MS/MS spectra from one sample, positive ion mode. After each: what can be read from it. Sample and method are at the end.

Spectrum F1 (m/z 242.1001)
72.9077 7
73.1040 7
83.0605 40
84.0807 11 = C5H10N+ loss of C4H7NaO5
86.0964 35 = C5H12N+ loss of C4H5NaO5
112.0369 100 = C3H7NNaO2+ loss of C6H10O3
129.1019 10
153.0521 113 = C6H10NaO3+ loss of C3H7NO2
196.1443 12
220.0777 8
222.0356 9
224.0898 128 = C9H15NNaO4+ loss of H2O
242.0999 1000 = C9H17NNaO5+ precursor
Result: Likely pantothenic acid, CC(C)(CO)C(O)C(=O)NCCC(=O)O (C9H17NO5, [M+Na]+). Class: Organooxygen compounds. (p = 0.87). RT 31 s.
Chance of each structure for C9H17NO5 [M+Na]+: pantothenic acid, CC(C)(CO)C(O)C(=O)NCCC(=O)O 0.87; other 0.13

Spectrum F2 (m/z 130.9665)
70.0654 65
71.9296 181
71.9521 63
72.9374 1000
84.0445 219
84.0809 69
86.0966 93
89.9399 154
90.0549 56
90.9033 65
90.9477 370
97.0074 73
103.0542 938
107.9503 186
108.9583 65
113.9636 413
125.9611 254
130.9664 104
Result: Probably not a sample metabolite as such: iron adduct ion, FeC2H5NO2+. (p = 0.97). RT 33 s.

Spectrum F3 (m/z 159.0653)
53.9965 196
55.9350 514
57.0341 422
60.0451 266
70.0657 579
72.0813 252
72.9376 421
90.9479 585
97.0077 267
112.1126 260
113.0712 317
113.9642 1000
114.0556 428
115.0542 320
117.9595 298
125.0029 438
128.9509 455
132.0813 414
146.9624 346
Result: Reads as inorganic or metal-containing ion. This scan alone may not settle the call. (p = 0.78). RT 32 s.

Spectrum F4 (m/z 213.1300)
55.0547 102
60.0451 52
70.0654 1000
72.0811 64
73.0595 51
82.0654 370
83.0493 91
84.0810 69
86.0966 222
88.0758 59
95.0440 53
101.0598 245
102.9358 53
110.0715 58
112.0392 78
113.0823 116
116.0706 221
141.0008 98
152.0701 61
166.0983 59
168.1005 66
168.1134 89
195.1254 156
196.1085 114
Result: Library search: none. No formula scored well. Low-mass fragments fit 83.0493 C5H7O+, 55.0547 C4H7+. RT 25 s.

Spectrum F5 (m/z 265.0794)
84.0809 91 = C5H10N+ loss of C5H4NNaO5
87.0436 60 = C4H7O2+ loss of C6H7N2NaO3
88.0399 54 = C3H6NO2+ loss of C7H8NNaO3
110.9704 54
114.0663 97
149.0323 865 = C5H6N2NaO2+ loss of C5H8O3
150.0773 83
150.1270 49
159.0802 52
176.0148 66
200.1270 55
247.8123 64
257.9891 61
265.0795 1000 = C10H14N2NaO5+ precursor
Result: Likely Thymidine, Cc1cn(C2CC(O)C(CO)O2)c(=O)[nH]c1=O (C10H14N2O5, [M+Na]+). (p = 0.76). RT 29 s.
Chance of each structure for C10H14N2O5 [M+Na]+: Thymidine, Cc1cn(C2CC(O)C(CO)O2)c(=O)[nH]c1=O 0.76; other 0.24

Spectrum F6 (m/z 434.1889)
58.0656 23 = C3H8N+
70.0655 76 = C4H8N+
72.0811 197 = C4H10N+
84.0810 65 = C5H10N+
110.0966 24 = C7H12N+
112.0393 55 = C5H6NO2+
112.1119 81 = C7H14N+
127.0864 148 = C6H11N2O+
151.0871 18 = C8H11N2O+
159.0593 25 = C6H11N2OS+
169.0972 381 = C8H13N2O2+
183.1129 47 = C9H15N2O2+
198.1602 17 = C10H20N3O+
201.0690 251
218.0960 18
240.1706 54 = C12H22N3O2+ loss of C5H10N2O2S2
252.0842 17
257.1968 51 = C12H25N4O2+ loss of C5H7NO2S2
266.0985 25 = C9H20N3O2S2+ loss of C8H12N2O2
272.1428 50 = C12H22N3O2S+ loss of C5H10N2O2S
289.1689 17 = C12H25N4O2S+ loss of C5H7NO2S
304.1150 24 = C12H22N3O2S2+ loss of C5H10N2O2
306.1285 40
323.1558 98 = C12H27N4O2S2+ loss of C5H5NO2
392.1765 26
416.1775 75 = C17H30N5O3S2+ loss of H2O
417.1694 23
434.1887 1000 = C17H32N5O4S2+ precursor
Result: C17H32N5O4S2+; most likely C17H31N5O4S2 as [M+H]+. No structure assigned. Class: Carboxylic acids and derivatives. (p = 0.87). RT 24 s.

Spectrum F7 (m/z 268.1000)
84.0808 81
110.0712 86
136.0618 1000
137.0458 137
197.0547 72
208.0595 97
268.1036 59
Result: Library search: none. No formula scored well. Low-mass fragments fit 110.0712 C5H8N3+, 84.0808 C5H10N+. RT 22 s.

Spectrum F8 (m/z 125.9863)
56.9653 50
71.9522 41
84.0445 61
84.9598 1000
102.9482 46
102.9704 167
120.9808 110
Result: Probably not a sample metabolite as such: calcium adduct ion, CaC3H4NO2+. (p = 0.65). RT 34 s.

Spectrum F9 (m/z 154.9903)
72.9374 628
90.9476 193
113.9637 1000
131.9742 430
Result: Reads as inorganic or metal-containing ion. (p = 0.80). RT 35 s.

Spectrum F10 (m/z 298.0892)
120.0808 64 = C8H10N+ loss of C3H7NaO7
136.0616 49
208.0578 72 = C8H11NNaO4+ loss of C3H6O3
226.0685 267 = C8H13NNaO5+ loss of C3H4O2
298.0896 1000 = C11H17NNaO7+ precursor
Result: C11H17NNaO7+; most likely C11H17NO7 as [M+Na]+. No structure assigned. (p = 0.75). RT 29 s.
Chance of each structure for C11H17NO7 [M+Na]+: CC(O)=NC1C2OCC(O2)C(O)C1OC(C)C(=O)O 0.09; CC(=O)NC1C(OC(C)C(=O)O)=CC(CO)OC1O (in silico) 0.05; CC(=O)NC1C2COC(O2)C(O)C1OC(C)C(=O)O 0.04; other 0.82

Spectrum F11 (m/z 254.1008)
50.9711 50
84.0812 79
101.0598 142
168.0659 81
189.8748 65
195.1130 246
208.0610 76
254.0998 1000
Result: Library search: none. No formula scored well. Low-mass fragments fit 168.0659 C8H10NO3+, 101.0598 C5H9O2+, 84.0812 C5H10N+. Commonly read as 84.0812 (lysine or pipecolate immonium), though other structures fit. RT 28 s.

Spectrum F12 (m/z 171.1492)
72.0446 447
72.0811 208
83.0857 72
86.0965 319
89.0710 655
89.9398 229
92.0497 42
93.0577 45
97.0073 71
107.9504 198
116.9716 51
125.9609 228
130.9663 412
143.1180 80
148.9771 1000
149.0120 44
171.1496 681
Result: Best ion formula, uncertain: C9H19N2O+. RT 33 s.

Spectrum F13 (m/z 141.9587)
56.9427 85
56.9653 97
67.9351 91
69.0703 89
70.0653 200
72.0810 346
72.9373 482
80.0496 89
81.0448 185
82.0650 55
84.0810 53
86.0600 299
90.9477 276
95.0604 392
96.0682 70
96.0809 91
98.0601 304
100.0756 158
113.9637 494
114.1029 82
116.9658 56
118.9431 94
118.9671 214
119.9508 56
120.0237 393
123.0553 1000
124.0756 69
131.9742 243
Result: Probably not a sample metabolite as such: iron adduct ion, FeC3H4NO2+. This scan alone may not settle the call. (p = 0.94). RT 25 s.

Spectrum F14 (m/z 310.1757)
70.0654 784 = C4H8N+
84.0808 174 = C5H10N+
98.0602 150 = C5H8NO+
116.0705 247 = C5H10NO2+ loss of C10H14N2O2
118.0862 51 = C5H12NO2+ loss of C10H12N2O2
126.0549 223 = C6H8NO2+ loss of C9H16N2O2
130.0863 51 = C6H12NO2+ loss of C9H12N2O2
136.0761 43 = C8H10NO+ loss of C7H14N2O3
167.1178 44 = C9H15N2O+ loss of C6H9NO3
195.1134 141 = C10H15N2O2+ loss of C5H9NO2
213.1232 1000 = C10H17N2O3+ loss of C5H7NO
310.1757 302 = C15H24N3O4+ precursor
Result: Likely Pro-Pro-Pro, O=C(O)C1CCCN1C(=O)C1CCCN1C(=O)C1CCCN1 or a close isomer (C15H23N3O4, [M+H]+). Class: Polypeptides. (p = 0.78). RT 23 s.
Chance of each structure for C15H23N3O4 [M+H]+: Pro-Pro-Pro, O=C(O)C1CCCN1C(=O)C1CCCN1C(=O)C1CCCN1 0.78; other 0.22

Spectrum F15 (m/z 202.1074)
57.0704 53 = C4H9+ loss of C5H7NO4
60.0448 36 = C2H6NO+ loss of C7H10O3
67.0546 49 = C5H7+ loss of C4H9NO4
69.0703 40 = C5H9+ loss of C4H7NO4
70.0291 37 = C3H4NO+ loss of C6H12O3
72.0445 105 = C3H6NO+ loss of C6H10O3
73.0287 172 = C3H5O2+ loss of C6H11NO2
85.0649 52 = C5H9O+ loss of C4H7NO3
86.0964 236 = C5H12N+ loss of C4H4O4
87.0809 45 = C5H11O+ loss of C4H5NO3
90.0551 32 = C3H8NO2+ loss of C6H8O2
95.0491 97 = C6H7O+ loss of C3H9NO3
96.0810 37 = C6H10N+ loss of C3H6O4
98.0238 221 = C4H4NO2+ loss of C5H12O2
100.0394 138 = C4H6NO2+ loss of C5H10O2
100.0757 31 = C5H10NO+ loss of C4H6O3
113.0601 35 = C6H9O2+ loss of C3H7NO2
116.0342 382 = C4H6NO3+ loss of C5H10O
124.0758 339 = C7H10NO+ loss of C2H6O3
129.1388 33
142.0864 375 = C7H12NO2+ loss of C2H4O2
156.1384 443
160.0970 139 = C7H14NO3+ loss of C2H2O
166.0870 34 = C9H12NO2+ loss of 2 H2O
173.1295 33
174.1130 42 = C8H16NO3+ loss of CO
184.0969 367 = C9H14NO3+ loss of H2O
202.1073 1000 = C9H16NO4+ precursor
Result: Ion formula C9H16NO4+; adduct and structure open. Class: Organooxygen compounds. (p = 1.00). RT 32 s.

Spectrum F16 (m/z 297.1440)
84.0809 126 = C5H10N+
97.9033 68
192.1017 459 = C11H14NO2+ loss of C3H7NO3
210.1121 87 = C11H16NO3+ loss of C3H5NO2
234.1134 71 = C13H16NO3+ loss of CH5NO2
242.7556 63
297.1445 1000 = C14H21N2O5+ precursor
Result: C14H21N2O5+; most likely C14H20N2O5 as [M+H]+. No structure assigned. Class: Carboxylic acids and derivatives. This scan alone may not settle the call. (p = 0.91). RT 33 s.
Chance of each structure for C14H20N2O5 [M+H]+: CC(=O)NC(CCCCn1cc(O)c(=O)cc1C)C(=O)O (in silico) 0.07; CC(=O)NC(CCCCn1ccc(=O)c(O)c1C)C(=O)O (in silico) 0.05; CC(=O)NC(CCCCNCC(=O)c1ccco1)C(=O)O (in silico) 0.04; other 0.84

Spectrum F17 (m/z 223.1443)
55.0548 355 = C4H7+ loss of C8H12N2O2
59.0495 40 = C3H7O+ loss of C9H12N2O
83.0495 140 = C5H7O+ loss of C7H12N2O
101.0597 693 = C5H9O2+ loss of C7H10N2
123.0917 885 = C7H11N2+ loss of C5H8O2
223.1443 1000 = C12H19N2O2+ precursor
Result: Best ion formula, uncertain: C12H19N2O2+. (p = 0.84). RT 31 s.

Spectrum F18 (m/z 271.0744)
70.0654 123 = C4H8N+
134.0600 128 = C8H8NO+ loss of C3H7NO3S
150.0546 191 = C8H8NO2+ loss of C3H7NO2S
152.0706 1000 = C8H10NO2+ loss of C3H5NO2S
175.0869 46 = C10H11N2O+ loss of CH4O3S
176.0946 263 = C10H12N2O+•
219.0761 164 = C11H11N2O3+ loss of H4OS
227.0849 108 = C10H15N2O2S+ loss of CO2
237.0875 108 = C11H13N2O4+ loss of H2S
271.0749 394 = C11H15N2O4S+ precursor
Result: [M+H]+ of C11H14N2O4S; best candidate, uncertain: Cc1ncc(CO)c(C2NC(C(=O)O)CS2)c1O. (p = 0.54). RT 25 s.
Chance of each structure for C11H14N2O4S [M+H]+: Cc1ncc(CO)c(C2NC(C(=O)O)CS2)c1O 0.54; Cc1ncc(CO)c(C=NC(CS)C(=O)O)c1O (in silico) 0.07; other 0.39

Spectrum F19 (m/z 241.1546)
58.0657 13 = C3H8N+ loss of C9H13NO3
68.8854 10
70.0655 17 = C4H8N+ loss of C8H13NO3
72.0810 28 = C4H10N+ loss of C8H11NO3
82.0653 21 = C5H8N+ loss of C7H13NO3
84.0808 74 = C5H10N+ loss of C7H11NO3
101.0596 17 = C5H9O2+ loss of C7H12N2O
116.0712 12 = C5H10NO2+ loss of C7H11NO
124.0392 18 = C6H6NO2+ loss of C6H15NO
129.1018 12 = C6H13N2O+ loss of C6H8O2
147.8974 11
152.0702 13 = C8H10NO2+ loss of C4H11NO
162.0908 14 = C10H12NO+ loss of C2H9NO2
180.1026 17 = C10H14NO2+ loss of C2H7NO
195.1121 15 = C10H15N2O2+ loss of C2H6O
196.0947 19
196.1101 22 = C11H16O3+•
223.1069 15
224.0886 121
241.1546 1000 = C12H21N2O3+ precursor
Result: Best ion formula, uncertain: C12H21N2O3+. This scan alone may not settle the call. (p = 0.77). RT 23 s.

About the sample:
Species: Rattus
Mass spectrometer: Q Exactive
Preparation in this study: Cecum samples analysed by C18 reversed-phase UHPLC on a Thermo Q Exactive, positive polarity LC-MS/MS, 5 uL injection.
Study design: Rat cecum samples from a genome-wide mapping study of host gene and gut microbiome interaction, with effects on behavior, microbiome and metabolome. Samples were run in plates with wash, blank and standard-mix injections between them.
Material: cecum
Method: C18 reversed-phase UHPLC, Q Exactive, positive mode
Study: SEED - Rat Cecum
Tags: SEED, CMI, rat, cecum
